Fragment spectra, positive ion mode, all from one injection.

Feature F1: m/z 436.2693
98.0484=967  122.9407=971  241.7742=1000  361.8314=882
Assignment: Ion formula probably C24H38NO6+. This ion alone may not settle the call. Much of the strong signal is not assigned to this ion. It comes off at 367 s. CE 23.

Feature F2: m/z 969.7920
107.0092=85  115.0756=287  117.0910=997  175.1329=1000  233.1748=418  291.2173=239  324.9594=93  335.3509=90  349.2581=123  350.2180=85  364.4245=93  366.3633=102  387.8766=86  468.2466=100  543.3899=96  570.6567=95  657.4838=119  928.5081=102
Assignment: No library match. No formula scored well. It comes off at 367 s. CE 23.

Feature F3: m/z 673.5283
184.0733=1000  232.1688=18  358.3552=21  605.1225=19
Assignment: C37H74N2O6P+; most likely C37H73N2O6P as [M+H]+. No structure assigned. Class: Sphingolipids. Confidence 0.81. It comes off at 367 s. CE 23.
Fragment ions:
184.0733 C5H15NO4P+

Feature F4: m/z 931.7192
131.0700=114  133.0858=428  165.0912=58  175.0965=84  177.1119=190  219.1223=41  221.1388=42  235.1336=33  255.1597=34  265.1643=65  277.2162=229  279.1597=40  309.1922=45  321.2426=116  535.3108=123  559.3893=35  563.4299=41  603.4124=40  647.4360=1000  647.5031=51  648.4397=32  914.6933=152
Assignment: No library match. No formula scored well. Losses from the precursor: NH3 to 914.6933. It comes off at 368 s. CE 23.

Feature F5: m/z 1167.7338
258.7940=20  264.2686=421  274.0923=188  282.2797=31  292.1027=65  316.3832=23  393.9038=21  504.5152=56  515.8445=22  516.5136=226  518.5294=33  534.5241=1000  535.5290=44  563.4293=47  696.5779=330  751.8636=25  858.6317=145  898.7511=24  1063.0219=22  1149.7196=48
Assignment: Composition C58H107N2O21+; not identified further. Class: Sphingolipids. Confidence 0.98. It comes off at 368 s. CE 23.
Fragment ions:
264.2686 C18H34N+
274.0923 C11H16NO7+
292.1027 C11H18NO8+
504.5152 C34H66NO+
516.5136 C35H66NO+
696.5779 C41H78NO7+
858.6317 C47H88NO12+

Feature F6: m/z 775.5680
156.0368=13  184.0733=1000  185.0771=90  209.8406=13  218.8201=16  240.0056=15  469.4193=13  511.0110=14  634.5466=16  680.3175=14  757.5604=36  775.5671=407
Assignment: Tentatively the lipid PC 34:2;O (C42H80NO9P, [M+H]+). What was isolated is the M+1 isotope of that ion. Confidence 0.67. It comes off at 368 s. CE 23.

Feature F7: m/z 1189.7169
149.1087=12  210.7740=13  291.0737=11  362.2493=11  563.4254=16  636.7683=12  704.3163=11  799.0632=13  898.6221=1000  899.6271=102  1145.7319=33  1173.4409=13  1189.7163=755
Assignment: C58H106N2NaO21+; most likely C58H106N2O21 as [M+Na]+. No structure assigned. Class: Sphingolipids. Confidence 0.87. It comes off at 369 s. CE 23.
Ranked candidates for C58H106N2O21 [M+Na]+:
0.15 GM3 d18:1/17:0, CCCCCCCCCCCCCC=CC(O)C(COC1OC(CO)C(OC2OC(CO)C(O)C(OC3(C(=O)O)CC(O)C(NC(C)=O)C(C(O)C(O)CO)O3)C2O)C(O)C1O)NC(=O)CCCCCCCCCCCCCCCC
0.04 GM3 d20:1/15:0, CCCCCCCCCCCCCCCC=CC(O)C(COC1OC(CO)C(OC2OC(CO)C(O)C(OC3(C(=O)O)CC(O)C(NC(C)=O)C(C(O)C(O)CO)O3)C2O)C(O)C1O)NC(=O)CCCCCCCCCCCCCC
0.04 CCCCCCCCCCCCC=CC(O)C(COC1OC(CO)C(OC2OC(CO)C(O)C(OC3(C(=O)O)CC(O)C(NC(C)=O)C(C(O)C(O)CO)O3)C2O)C(O)C1O)NC(=O)CCCCCCCCCCCCCCCCC
0.04 CCCCCCCCCCCCCCCCCC=CC(O)C(COC1OC(CO)C(OC2OC(CO)C(O)C(OC3(C(=O)O)CC(O)C(NC(C)=O)C(C(O)C(O)CO)O3)C2O)C(O)C1O)NC(=O)CCCCCCCCCCCC
0.04 CCCCCCCCCCCCCCCCC=CC(O)C(COC1OC(CO)C(OC2OC(CO)C(O)C(OC3(C(=O)O)CC(O)C(NC(C)=O)C(C(O)C(O)CO)O3)C2O)C(O)C1O)NC(=O)CCCCCCCCCCCCC
0.69 other

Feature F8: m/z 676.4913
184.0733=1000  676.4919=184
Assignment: C36H71NO8P+; most likely C36H70NO8P as [M+H]+. No structure assigned. Class: Glycerophospholipids. This scan alone may not settle the call. Confidence 0.85. It comes off at 369 s. CE 23.
Fragment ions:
184.0733 C5H15NO4P+
676.4919 precursor

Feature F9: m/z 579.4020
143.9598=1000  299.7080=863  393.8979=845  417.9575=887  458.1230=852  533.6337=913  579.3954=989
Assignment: Ion formula probably C32H60KO6+. This ion alone may not settle the call. It comes off at 369 s. CE 23.

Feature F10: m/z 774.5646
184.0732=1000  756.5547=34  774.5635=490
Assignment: C42H81NO9P+; most likely C42H80NO9P as [M+H]+. No structure assigned. Class: Glycerophospholipids. Confidence 0.84. It comes off at 369 s. CE 23.
Fragment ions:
184.0732 C5H15NO4P+
774.5635 precursor

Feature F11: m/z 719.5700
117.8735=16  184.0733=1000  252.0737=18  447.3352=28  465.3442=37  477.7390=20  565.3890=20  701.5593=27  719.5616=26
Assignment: C39H80N2O7P+; most likely C39H79N2O7P as [M+H]+. No structure assigned. Confidence 0.90. It comes off at 369 s. CE 23.
Fragment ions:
184.0733 C5H15NO4P+
719.5616 precursor

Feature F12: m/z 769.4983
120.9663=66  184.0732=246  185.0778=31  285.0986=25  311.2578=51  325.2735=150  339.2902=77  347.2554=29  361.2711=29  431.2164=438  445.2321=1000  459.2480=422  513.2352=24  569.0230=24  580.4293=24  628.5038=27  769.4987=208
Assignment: Ion formula probably C40H75NaO10P+. Confidence 0.61. It comes off at 369 s. CE 23.
Fragment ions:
184.0732 C9H12O4+•
311.2578 C19H35O3+
325.2735 C20H37O3+
339.2902 C21H39O3+
431.2164 C19H37NaO7P+
445.2321 C20H39NaO7P+
459.2480 C21H41NaO7P+
769.4987 precursor

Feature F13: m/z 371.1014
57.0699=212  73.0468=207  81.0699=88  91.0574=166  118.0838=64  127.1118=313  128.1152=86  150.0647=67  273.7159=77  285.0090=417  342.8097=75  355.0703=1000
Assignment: Reads as siloxane background ion. This scan alone may not settle the call. Confidence 0.93. It comes off at 370 s. CE 23.

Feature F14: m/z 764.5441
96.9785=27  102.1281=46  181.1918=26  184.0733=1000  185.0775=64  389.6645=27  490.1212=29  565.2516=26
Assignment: Probably PS 34:0, C40H78NO10P, as [M+H]+. Confidence 0.84. It comes off at 370 s. CE 23.
Fragment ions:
102.1281 C6H16N+
184.0733 C5H15NO4P+

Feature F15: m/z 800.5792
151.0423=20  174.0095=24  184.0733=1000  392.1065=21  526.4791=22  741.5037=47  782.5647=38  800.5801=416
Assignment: Probably PC 36:3;O, C44H82NO9P, as [M+H]+. Confidence 0.72. It comes off at 370 s. CE 23.
Fragment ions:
184.0733 C5H15NO4P+
800.5801 precursor

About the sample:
Source: Homo sapiens
Mass spectrometer: Thermo Orbitrap Exploris 240
Preparation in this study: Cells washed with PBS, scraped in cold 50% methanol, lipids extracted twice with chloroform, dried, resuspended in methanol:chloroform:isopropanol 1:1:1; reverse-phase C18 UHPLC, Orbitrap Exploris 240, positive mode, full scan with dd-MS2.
This injection: treatment: mock infection; material: cultured fibroblast cells; time: 48 hours post infection; strain: HFF-hTERT fibroblasts; sample source: Primary human fibroblast cells (HFF)
Dataset: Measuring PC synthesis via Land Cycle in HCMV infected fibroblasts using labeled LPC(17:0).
